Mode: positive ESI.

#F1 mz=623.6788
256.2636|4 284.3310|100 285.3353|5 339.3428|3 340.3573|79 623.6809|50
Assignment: Ranked ion formulas (unconfirmed): C41H87N2O+, score 0.14. RT = 4.3 min

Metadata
Species: Mus musculus
This injection: strain: C57BL/6; treatment: control diet; material: dorsal root ganglia; time: 24 weeks of age
Title: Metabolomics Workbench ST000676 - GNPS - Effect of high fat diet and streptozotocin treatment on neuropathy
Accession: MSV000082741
